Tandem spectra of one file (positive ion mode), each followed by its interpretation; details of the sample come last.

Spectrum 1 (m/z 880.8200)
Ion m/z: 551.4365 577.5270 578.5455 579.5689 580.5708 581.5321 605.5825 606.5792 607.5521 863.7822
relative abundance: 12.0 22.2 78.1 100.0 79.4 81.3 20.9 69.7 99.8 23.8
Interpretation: Tentative composition C55H108NO6+. What was isolated is the M+2 isotope of that ion. Retention 1737 s.

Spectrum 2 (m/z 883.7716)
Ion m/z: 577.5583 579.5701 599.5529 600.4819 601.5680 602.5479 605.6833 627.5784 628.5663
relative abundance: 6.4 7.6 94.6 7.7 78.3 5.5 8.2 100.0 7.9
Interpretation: Composition C55H104NaO6+; not identified further. This scan alone may not settle the call. Retention 1732 s.

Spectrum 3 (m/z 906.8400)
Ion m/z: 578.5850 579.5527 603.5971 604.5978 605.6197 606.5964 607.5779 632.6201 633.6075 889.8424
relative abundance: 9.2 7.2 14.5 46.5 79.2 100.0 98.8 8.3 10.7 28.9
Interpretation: Tentative composition C57H110NO6+. What was isolated is the M+2 isotope of that ion. Retention 1729 s.

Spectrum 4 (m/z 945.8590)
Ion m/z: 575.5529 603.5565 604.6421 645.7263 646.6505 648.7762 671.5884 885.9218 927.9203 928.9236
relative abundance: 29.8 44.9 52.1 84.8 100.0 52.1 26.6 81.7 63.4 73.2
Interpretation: Tentative composition C59H113N2O6+. Another ion of the same compound would help confirm this. Retention 1738 s.

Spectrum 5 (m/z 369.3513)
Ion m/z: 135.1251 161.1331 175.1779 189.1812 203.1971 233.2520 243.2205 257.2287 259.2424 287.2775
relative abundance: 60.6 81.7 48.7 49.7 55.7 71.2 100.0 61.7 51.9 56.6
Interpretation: Composition C27H45+; not identified further. This scan alone may not settle the call. Some main peaks are unassigned, so the spectrum may be mixed. Retention 1733 s.

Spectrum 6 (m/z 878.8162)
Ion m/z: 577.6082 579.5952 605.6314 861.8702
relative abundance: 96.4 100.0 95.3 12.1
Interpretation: Composition C55H108NO6+; not identified further. This scan alone may not settle the call. Retention 1735 s.

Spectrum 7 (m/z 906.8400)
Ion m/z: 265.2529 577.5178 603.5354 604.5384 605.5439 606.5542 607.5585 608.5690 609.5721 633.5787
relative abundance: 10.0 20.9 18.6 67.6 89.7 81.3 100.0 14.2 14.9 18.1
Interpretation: Composition C57H110NO6+; not identified further. What was isolated is the M+2 isotope of that ion. Retention 1736 s.

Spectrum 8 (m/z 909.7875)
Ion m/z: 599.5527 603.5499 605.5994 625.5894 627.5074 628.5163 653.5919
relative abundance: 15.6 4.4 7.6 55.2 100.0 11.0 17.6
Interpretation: Composition C57H106NaO6+; not identified further. This scan alone may not settle the call. Retention 1727 s.

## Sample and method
Acquired on: LTQ Velos ETD
Study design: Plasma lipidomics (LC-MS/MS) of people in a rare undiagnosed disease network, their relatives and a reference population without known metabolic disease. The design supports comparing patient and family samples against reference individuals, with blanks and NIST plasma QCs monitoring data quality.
Run type: pooled QC
Method: LC-MS/MS lipidomics positive mode
Dataset: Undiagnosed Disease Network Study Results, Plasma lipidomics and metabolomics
